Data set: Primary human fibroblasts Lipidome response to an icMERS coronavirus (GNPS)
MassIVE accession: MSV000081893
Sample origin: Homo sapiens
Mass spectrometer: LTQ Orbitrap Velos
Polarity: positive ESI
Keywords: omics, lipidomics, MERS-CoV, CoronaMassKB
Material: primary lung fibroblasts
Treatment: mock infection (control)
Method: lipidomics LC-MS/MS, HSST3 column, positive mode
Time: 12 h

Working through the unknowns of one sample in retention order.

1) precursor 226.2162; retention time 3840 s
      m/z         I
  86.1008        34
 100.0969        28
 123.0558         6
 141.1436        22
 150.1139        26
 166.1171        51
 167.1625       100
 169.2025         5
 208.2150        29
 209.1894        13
Tentative composition C14H28NO+. A better scan would help confirm this. Much of the strong signal is not assigned to this ion.

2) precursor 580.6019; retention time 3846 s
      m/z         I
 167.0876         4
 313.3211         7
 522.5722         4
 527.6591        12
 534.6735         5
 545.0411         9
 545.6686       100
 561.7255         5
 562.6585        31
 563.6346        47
Tentative composition C38H78NO2+. A better scan would help confirm this.

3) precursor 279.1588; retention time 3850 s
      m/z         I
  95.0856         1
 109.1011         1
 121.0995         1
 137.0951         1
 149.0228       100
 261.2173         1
Tentatively Dibutyl phthalate, CCCCOC(=O)c1ccccc1C(=O)OCCCC or a related isomer (C16H22O4, [M+H]+). Class: Benzene and substituted derivatives.
Annotated peaks: 149.0228 = C8H5O3+ (loss of C8H18O)
Candidates for C16H22O4 [M+H]+, with the chance of each: Dibutyl phthalate, CCCCOC(=O)c1ccccc1C(=O)OCCCC (0.52); Diisobutyl phthalate, CC(C)COC(=O)c1ccccc1C(=O)OCC(C)C (0.07); MEHP, CCCCC(CC)COC(=O)c1ccccc1C(=O)O (0.05); other (0.36)

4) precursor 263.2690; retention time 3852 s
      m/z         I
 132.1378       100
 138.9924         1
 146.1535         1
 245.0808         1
Tentative composition C14H35N2O2+.
Annotated peaks: 132.1378 = C7H18NO+ (loss of C7H17NO)

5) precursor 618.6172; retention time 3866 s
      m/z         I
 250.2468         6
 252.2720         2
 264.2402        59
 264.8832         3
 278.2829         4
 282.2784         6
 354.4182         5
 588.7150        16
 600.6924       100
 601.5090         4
Tentative composition C41H80NO2+. Much of the strong signal is not assigned to this ion.

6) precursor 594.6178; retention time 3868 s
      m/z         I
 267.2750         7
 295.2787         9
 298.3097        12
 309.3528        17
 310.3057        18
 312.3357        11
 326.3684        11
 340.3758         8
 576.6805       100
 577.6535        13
The ion is C39H80NO2+. A better scan would help confirm this.

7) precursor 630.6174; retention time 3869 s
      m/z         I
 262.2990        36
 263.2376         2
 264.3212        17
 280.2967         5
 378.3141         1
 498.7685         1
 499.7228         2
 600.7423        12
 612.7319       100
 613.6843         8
Tentative composition C42H80NO2+. This ion alone may not settle the call. Much of the strong signal is not assigned to this ion.

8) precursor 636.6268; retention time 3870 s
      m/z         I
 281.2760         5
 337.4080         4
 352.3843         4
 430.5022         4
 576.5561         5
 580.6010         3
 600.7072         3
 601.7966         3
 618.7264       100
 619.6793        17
Tentative composition C41H82NO3+. A better scan would help confirm this.

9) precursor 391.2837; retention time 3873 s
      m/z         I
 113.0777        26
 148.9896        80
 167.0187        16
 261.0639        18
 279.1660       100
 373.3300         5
Tentative composition C24H39O4+. A better scan would help confirm this. Much of the strong signal is not assigned to this ion.

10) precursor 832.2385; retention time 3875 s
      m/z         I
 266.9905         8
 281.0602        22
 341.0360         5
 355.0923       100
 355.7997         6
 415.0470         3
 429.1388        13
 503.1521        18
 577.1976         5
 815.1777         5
Likely siloxane background ion. A better scan would help confirm this.

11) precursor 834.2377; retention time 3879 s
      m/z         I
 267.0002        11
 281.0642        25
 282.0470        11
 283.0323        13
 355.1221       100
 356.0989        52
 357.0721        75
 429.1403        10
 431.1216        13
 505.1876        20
Tentative composition C38H44NO20+. A better scan would help confirm this.
Annotated peaks: 431.1216 = C21H21NO9+•; 356.0989 = C15H18NO9+; 355.1221 = C13H23O11+; 283.0323 = C11H9NO8+•; 281.0642 = C13H13O7+

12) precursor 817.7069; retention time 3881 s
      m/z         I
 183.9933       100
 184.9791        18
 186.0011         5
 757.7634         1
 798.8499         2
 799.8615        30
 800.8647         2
Tentative composition C47H96N2O6P+. What was isolated is the M+2 isotope of that ion.

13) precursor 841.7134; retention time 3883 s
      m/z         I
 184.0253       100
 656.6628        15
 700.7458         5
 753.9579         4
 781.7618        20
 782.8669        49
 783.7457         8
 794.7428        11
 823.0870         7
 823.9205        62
Tentative composition C49H98N2O6P+. A better scan would help confirm this.

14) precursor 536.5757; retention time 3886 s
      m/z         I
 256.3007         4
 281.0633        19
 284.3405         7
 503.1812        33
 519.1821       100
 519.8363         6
Tentative composition C36H74NO+.

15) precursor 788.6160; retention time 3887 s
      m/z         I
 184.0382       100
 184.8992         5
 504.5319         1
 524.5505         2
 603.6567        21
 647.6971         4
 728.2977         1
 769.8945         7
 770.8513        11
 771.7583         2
Tentatively the lipid PC 36:1 (C44H86NO8P, [M+H]+). A better scan would help confirm this.
Annotated peaks: 184.0382 = C11H6NO2+

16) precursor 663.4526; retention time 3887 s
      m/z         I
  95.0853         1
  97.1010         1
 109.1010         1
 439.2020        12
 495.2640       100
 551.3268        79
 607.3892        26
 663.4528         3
Likely Tris(2,4-di-tert-butylphenyl)phosphate, CC(C)(C)c1ccc(OP(=O)(Oc2ccc(C(C)(C)C)cc2C(C)(C)C)Oc2ccc(C(C)(C)C)cc2C(C)(C)C)c(C(C)(C)C)c1 or a close isomer (C42H63O4P, [M+H]+). Class: Organic phosphoric acids and derivatives.
Annotated peaks: 663.4528 = precursor; 607.3892 = C38H56O4P+ (loss of C4H8); 551.3268 = C34H48O4P+ (loss of C8H16); 495.2640 = C30H40O4P+ (loss of C12H24); 439.2020 = C26H32O4P+
Candidates for C42H63O4P [M+H]+, with the chance of each: Tris(2,4-di-tert-butylphenyl)phosphate, CC(C)(C)c1ccc(OP(=O)(Oc2ccc(C(C)(C)C)cc2C(C)(C)C)Oc2ccc(C(C)(C)C)cc2C(C)(C)C)c(C(C)(C)C)c1 (0.40); tris(3,5-ditert-butylphenyl) phosphate, CC(C)(C)c1cc(OP(=O)(Oc2cc(C(C)(C)C)cc(C(C)(C)C)c2)Oc2cc(C(C)(C)C)cc(C(C)(C)C)c2)cc(C(C)(C)C)c1 (0.04); other (0.56)

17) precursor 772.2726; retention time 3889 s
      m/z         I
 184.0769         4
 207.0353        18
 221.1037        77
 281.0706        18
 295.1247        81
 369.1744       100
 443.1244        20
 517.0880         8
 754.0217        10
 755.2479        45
Likely siloxane background ion. A better scan would help confirm this.

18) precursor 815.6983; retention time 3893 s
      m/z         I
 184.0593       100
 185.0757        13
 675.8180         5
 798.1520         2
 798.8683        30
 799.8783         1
Tentative composition C47H96N2O6P+.

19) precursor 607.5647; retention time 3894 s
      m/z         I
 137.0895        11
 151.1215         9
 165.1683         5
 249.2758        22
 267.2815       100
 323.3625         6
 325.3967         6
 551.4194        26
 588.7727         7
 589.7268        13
The ion is C39H75O4+. A better scan would help confirm this.

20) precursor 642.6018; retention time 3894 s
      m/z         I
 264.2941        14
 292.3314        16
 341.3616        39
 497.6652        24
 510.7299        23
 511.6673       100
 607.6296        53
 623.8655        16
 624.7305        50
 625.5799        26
Tentative composition C39H80NO5+. Much of the strong signal is not assigned to this ion.

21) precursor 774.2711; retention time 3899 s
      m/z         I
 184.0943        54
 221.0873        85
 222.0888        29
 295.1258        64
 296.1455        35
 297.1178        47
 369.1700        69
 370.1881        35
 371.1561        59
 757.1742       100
Likely siloxane background ion. A better scan would help confirm this.

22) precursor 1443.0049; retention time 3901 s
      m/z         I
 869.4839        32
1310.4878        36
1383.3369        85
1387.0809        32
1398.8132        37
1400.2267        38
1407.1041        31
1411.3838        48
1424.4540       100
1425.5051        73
Tentative composition C79H146NO17P2+. Much of the strong signal is not assigned to this ion.

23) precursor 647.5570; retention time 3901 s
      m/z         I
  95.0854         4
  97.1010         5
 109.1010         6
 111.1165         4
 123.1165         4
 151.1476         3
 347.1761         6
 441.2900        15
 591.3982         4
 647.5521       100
Tentative composition C39H76NaO5+. This ion alone may not settle the call.
Annotated peaks: 647.5521 = precursor; 151.1476 = C11H19+; 123.1165 = C9H15+; 111.1165 = C8H15+; 109.1010 = C8H13+; 97.1010 = C7H13+; 95.0854 = C7H11+

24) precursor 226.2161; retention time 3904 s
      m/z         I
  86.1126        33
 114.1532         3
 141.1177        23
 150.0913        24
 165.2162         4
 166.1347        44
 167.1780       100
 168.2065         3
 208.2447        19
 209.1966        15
Tentative composition C14H28NO+.
Annotated peaks: 167.1780 = C12H23+ (loss of C2H5NO)

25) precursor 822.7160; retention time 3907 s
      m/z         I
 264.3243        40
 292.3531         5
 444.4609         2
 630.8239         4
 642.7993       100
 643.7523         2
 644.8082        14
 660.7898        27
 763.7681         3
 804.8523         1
The ion is C50H96NO7+. A better scan would help confirm this. Much of the strong signal is not assigned to this ion.

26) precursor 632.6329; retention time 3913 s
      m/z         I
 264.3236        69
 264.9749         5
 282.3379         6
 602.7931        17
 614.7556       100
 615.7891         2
Tentative composition C42H82NO2+. A better scan would help confirm this. Much of the strong signal is not assigned to this ion.

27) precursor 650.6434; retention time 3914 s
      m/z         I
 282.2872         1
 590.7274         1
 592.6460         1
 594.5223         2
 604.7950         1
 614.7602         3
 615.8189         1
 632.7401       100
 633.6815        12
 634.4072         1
Tentative composition C42H84NO3+. A better scan would help confirm this.

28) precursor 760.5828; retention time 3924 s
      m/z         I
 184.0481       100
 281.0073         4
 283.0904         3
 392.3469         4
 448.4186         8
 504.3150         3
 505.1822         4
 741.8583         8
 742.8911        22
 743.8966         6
Tentative composition C42H83NO8P+. Class: Glycerophospholipids.

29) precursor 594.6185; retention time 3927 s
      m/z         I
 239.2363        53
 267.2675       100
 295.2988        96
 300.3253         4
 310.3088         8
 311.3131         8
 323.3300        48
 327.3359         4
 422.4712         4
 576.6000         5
Candidate ion formulas, none certain: C39H80NO2+, score 0.66. Under C39H80NO2+: main product ions: 323.3300 C22H43O+, 310.3088 C20H40NO+, 295.2988 C20H39O+, 267.2675 C18H35O+, 239.2363 C16H31O+. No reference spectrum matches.

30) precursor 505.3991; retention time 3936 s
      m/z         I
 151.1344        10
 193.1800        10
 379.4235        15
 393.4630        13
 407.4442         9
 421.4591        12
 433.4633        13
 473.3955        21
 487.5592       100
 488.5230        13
Tentative composition C30H53N2O4+. A better scan would help confirm this.
